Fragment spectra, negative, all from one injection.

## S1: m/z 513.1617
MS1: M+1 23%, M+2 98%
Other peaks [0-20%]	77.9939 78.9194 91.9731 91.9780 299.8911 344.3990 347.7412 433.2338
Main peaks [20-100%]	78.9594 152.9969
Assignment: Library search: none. Formula candidates: C27H30ClN2O4S- (score 0.12, explains 49%). Eluted at 7.7 min. Energy setting: 53.

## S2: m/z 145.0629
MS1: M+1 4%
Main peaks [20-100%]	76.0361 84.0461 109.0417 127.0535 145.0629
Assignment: Ion C5H9N2O3-, likely [M-H]- of C5H10N2O3; structure open. Eluted at 13.0 min. Energy setting: 53.
Assigned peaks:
84.0461 = C4H6NO- (CH3NO2 lost)
109.0417 = C5H5N2O- (2 H2O lost)
145.0629 = precursor
Structure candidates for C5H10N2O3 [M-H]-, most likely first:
Glutamine, NC(=O)CCC(N)C(=O)O 0.10
something else 0.90

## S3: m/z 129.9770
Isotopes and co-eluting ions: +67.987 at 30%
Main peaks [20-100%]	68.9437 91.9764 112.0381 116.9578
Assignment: Reads as inorganic or metal-containing ion. Eluted at 31.0 min. Energy setting: 53.

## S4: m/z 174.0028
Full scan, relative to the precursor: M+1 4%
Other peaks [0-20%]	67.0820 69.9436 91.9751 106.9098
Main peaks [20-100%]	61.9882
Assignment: Reads as inorganic or metal-containing ion. Eluted at 23.7 min. Energy setting: 53.

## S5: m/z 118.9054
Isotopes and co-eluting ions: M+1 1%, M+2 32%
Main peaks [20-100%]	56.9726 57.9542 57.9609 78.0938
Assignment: Reads as inorganic or metal-containing ion. Eluted at 32.0 min. Energy setting: 53.

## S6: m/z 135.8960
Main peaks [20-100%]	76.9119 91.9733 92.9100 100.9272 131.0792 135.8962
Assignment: Reads as inorganic or metal-containing ion. Eluted at 10.0 min. Energy setting: 53.

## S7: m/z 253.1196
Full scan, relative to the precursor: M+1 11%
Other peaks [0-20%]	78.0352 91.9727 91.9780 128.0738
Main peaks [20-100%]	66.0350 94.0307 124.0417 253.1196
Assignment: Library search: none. No formula scored well. Eluted at 9.0 min. Energy setting: 53.

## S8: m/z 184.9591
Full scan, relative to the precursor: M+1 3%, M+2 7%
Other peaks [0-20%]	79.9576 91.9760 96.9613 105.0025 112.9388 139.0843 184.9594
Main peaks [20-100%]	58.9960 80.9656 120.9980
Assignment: Tentatively 2-sulfosulfanylpropanoic acid, CC(SS(=O)(=O)O)C(=O)O (C3H6O5S2, [M-H]-). Eluted at 6.7 min. Energy setting: 53.
Assigned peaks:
58.9960 = C2H3S- (CH2O5S lost)
80.9656 = HO3S- (C3H4O2S lost)
96.9613 = HO4S- (C3H4OS lost)
105.0025 = C3H5O2S- (SO3 lost)
184.9594 = precursor
Structure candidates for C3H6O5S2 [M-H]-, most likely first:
2-sulfosulfanylpropanoic acid, CC(SS(=O)(=O)O)C(=O)O 0.55
something else 0.45

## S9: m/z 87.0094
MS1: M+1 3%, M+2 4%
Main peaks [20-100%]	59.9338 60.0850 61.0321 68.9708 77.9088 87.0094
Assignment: Reads as inorganic or metal-containing ion. Eluted at 26.7 min. Energy setting: 53.

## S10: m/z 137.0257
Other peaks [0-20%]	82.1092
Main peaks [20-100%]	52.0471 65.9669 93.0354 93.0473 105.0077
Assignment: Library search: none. No formula scored well. Mass differences fit CO2 to 93.0354. The spectrum may be mixed. Eluted at 16.0 min. Energy setting: 53.

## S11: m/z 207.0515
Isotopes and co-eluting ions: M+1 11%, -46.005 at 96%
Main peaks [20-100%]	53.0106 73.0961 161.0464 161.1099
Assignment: Tentative composition C8H15O2S2-. Some main peaks are unassigned, so the spectrum may be mixed. Eluted at 15.4 min. Energy setting: 53.

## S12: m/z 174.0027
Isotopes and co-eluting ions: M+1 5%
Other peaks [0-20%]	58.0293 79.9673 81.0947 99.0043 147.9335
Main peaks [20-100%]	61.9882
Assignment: Reads as inorganic or metal-containing ion. Eluted at 20.2 min. Energy setting: 53.

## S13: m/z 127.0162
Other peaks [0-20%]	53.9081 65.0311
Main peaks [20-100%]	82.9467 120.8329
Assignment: Reads as inorganic or metal-containing ion. The spectrum may be mixed. Eluted at 23.2 min. Energy setting: 53.

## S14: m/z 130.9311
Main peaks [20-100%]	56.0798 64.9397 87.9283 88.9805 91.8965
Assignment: Reads as inorganic or metal-containing ion. The spectrum may be mixed. Eluted at 26.6 min. Energy setting: 53.

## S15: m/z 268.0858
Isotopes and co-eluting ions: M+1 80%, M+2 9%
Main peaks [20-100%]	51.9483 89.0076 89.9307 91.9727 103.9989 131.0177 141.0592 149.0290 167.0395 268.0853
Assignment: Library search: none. No formula scored well. Eluted at 13.0 min. Energy setting: 53.

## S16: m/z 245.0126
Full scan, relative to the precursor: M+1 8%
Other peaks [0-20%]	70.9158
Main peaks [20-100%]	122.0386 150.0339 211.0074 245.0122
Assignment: Ion formula C9H9O6S-; adduct and structure open. This scan alone may not settle the call. Some main peaks are unassigned, so the spectrum may be mixed. Eluted at 4.1 min. Energy setting: 53.

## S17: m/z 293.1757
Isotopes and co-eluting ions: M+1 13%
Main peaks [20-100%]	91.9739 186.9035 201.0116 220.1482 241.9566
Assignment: Tentative composition C17H25O4-. Some main peaks are unassigned, so the spectrum may be mixed. Eluted at 26.8 min. Energy setting: 53.

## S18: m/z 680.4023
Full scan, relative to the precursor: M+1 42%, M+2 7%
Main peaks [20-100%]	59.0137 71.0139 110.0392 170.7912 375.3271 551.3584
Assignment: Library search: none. No formula scored well. Eluted at 2.9 min. Energy setting: 53.

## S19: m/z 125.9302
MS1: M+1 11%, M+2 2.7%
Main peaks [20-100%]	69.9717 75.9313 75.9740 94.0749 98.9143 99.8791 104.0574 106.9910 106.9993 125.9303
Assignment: Reads as inorganic or metal-containing ion. Eluted at 32.3 min. Energy setting: 53.

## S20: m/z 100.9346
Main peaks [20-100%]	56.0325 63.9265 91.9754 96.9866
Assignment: Reads as inorganic or metal-containing ion. The spectrum may be mixed. Eluted at 30.0 min. Energy setting: 53.

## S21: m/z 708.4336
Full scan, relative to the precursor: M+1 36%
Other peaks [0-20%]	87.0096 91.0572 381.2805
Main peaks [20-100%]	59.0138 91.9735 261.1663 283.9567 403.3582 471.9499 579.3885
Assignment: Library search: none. No formula scored well. Eluted at 2.9 min. Energy setting: 53.

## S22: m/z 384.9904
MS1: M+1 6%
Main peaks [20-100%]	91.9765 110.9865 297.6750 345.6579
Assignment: Reads as inorganic or metal-containing ion. Eluted at 3.4 min. Energy setting: 53.

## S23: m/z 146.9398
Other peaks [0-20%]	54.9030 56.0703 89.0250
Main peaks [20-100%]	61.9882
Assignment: Reads as inorganic or metal-containing ion. The spectrum may be mixed. Eluted at 27.5 min. Energy setting: 53.

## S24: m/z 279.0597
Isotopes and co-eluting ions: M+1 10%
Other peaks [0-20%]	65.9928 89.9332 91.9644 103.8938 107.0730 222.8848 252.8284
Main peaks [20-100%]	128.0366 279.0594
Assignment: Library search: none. Formula candidates: C5H16N2O9P- (score 0.10, explains 34%). Eluted at 3.0 min. Energy setting: 53.

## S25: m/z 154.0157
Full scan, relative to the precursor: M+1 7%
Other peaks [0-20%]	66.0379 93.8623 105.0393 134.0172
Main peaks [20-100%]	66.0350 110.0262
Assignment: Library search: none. No formula scored well. Mass differences fit CO2 to 110.0262. Eluted at 3.3 min. Energy setting: 53.

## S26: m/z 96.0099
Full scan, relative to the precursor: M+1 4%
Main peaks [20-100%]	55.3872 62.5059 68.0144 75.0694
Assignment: Tentative composition C4H2NO2-. Some main peaks are unassigned, so the spectrum may be mixed. Eluted at 29.9 min. Energy setting: 53.

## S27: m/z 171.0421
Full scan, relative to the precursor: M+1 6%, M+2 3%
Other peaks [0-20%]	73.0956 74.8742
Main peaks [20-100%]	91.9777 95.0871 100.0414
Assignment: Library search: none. No formula scored well. Eluted at 3.3 min. Energy setting: 53.

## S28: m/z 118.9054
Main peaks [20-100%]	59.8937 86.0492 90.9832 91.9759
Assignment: Reads as inorganic or metal-containing ion. Eluted at 27.2 min. Energy setting: 53.

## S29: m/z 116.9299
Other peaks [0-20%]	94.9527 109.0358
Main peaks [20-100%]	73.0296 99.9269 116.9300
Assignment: Reads as inorganic or metal-containing ion. The spectrum may be mixed. Eluted at 6.8 min. Energy setting: 53.

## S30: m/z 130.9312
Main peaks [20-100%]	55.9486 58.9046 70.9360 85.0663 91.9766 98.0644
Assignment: Reads as inorganic or metal-containing ion. The spectrum may be mixed. Eluted at 18.5 min. Energy setting: 53.

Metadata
Species: Rattus norvegicus
Acquired on: Thermo Q Exactive Orbitrap
Run details: treatment: vehicle (saline); material: serum; time: 3 weeks treatment; health: control (group housed); chromatography: HILIC; SeQuant ZIC-HILIC (150 x 2.1mm,5um); group: Control
Dataset: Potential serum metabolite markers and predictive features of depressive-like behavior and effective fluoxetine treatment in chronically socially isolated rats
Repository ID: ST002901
